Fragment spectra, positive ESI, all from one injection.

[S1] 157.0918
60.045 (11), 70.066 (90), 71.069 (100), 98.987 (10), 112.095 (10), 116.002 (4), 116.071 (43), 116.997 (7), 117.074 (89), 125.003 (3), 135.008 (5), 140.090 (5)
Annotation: Unassigned. tR 2.4 min.

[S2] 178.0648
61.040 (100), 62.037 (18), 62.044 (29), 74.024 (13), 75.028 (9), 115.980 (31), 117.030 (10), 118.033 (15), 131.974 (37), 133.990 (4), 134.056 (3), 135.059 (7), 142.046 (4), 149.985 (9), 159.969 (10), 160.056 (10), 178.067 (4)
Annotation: [M+H]+ of C4H8N4O4, probably Allantoic acid, NC(=O)NC(NC(N)=O)C(=O)O. Class: Carboxylic acids and derivatives. The selected precursor is its M+1 isotope peak. Estimated probability 0.84. tR 2.4 min.

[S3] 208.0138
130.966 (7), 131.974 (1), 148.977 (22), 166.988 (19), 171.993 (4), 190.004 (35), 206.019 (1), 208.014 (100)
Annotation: Reads as inorganic or metal-containing ion. Estimated probability 0.80. tR 2.4 min.

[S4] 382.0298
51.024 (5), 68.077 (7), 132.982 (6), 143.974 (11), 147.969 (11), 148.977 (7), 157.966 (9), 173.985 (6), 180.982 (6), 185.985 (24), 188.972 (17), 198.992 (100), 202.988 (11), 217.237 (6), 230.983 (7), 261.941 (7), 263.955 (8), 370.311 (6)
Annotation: Reads as inorganic or metal-containing ion. Estimated probability 0.80. tR 2.4 min.

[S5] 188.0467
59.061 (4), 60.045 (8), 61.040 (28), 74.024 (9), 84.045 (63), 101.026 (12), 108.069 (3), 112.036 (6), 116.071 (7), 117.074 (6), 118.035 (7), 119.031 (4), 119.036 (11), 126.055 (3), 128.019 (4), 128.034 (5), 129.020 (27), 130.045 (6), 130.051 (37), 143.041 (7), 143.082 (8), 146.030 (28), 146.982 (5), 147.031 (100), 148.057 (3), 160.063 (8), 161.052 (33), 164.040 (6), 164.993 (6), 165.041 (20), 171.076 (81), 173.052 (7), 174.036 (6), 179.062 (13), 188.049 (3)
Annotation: Fragments with one fitting formula: 119.036 C5H3N4+, 84.045 C4H6NO+, 74.024 C2H4NO2+, 60.045 C2H6NO+. tR 2.4 min.

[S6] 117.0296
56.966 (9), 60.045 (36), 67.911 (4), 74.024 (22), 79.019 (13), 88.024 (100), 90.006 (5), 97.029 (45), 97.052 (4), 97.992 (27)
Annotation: Ion formula C3H5N2O3+; adduct and structure open. May be an in-source fragment. Much of the strong signal is not assigned to this ion. tR 2.4 min.

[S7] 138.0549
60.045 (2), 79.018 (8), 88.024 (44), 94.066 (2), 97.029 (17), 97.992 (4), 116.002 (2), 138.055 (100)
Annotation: Ion formula probably C7H8NO2+. This spectrum alone may not be enough to confirm it. tR 2.4 min.

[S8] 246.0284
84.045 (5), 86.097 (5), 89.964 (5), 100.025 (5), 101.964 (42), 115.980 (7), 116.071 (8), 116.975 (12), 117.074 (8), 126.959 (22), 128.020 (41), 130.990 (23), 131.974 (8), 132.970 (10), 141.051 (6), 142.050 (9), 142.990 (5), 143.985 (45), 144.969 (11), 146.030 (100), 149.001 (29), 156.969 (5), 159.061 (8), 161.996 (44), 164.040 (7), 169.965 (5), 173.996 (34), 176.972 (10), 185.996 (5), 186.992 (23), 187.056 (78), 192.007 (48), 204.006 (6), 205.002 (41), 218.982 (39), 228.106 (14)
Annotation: Unknown. tR 2.4 min.

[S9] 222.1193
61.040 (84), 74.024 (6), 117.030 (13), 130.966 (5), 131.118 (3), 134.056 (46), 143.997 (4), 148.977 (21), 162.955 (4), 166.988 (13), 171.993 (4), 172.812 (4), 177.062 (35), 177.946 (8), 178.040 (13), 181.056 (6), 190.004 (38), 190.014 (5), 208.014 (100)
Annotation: Neutral losses: C2H7N to 177.062. tR 2.4 min.

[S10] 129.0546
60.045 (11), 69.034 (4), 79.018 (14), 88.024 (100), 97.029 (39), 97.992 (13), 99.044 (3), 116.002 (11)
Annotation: Neutral losses: CH4O to 97.029. Fragments with one fitting formula: 97.029 C5H5O2+, 60.045 C2H6NO+. tR 2.4 min.

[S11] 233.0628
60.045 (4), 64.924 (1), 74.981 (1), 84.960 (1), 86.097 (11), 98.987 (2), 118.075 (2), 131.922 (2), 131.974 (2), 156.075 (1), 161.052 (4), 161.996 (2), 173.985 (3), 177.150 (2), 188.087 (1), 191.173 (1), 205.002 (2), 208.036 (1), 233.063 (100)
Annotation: Not annotated. tR 2.4 min.

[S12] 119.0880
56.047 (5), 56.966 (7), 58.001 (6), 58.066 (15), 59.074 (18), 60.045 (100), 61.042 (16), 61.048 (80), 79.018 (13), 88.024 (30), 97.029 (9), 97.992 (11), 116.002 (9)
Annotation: Possibly a dimer of the ion at 60.045. tR 2.4 min.

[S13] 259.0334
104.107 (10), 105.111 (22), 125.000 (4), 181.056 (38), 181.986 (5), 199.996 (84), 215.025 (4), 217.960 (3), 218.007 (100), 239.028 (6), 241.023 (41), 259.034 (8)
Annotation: Neutral losses: H2O to 241.023. tR 2.4 min.

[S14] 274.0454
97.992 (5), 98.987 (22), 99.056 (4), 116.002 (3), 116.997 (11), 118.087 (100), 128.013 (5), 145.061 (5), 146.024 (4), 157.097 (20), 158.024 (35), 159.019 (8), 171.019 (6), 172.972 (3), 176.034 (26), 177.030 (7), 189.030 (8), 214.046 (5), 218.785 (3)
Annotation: Unassigned. tR 2.4 min.

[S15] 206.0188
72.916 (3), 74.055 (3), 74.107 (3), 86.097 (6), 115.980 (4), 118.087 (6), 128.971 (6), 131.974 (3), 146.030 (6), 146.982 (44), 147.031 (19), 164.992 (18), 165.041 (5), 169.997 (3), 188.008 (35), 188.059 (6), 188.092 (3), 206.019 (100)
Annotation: Ion formula probably C4H10NNaO5P+. Estimated probability 0.65. tR 2.4 min.
Assigned peaks: 128.971 C2H3NaO3P+; 146.982 C2H5NaO4P+; 164.992 C2H7NaO5P+; 188.008 C4H8NNaO4P+; 206.019 C4H10NNaO5P+ (precursor)

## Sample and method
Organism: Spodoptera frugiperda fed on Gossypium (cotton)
Mass spectrometer: Q Exactive
Preparation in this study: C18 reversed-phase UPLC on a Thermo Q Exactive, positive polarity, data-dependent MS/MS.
Material: larval midgut content
Method: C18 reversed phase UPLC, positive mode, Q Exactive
Project: Massive Cotton pos gutcontent faeces
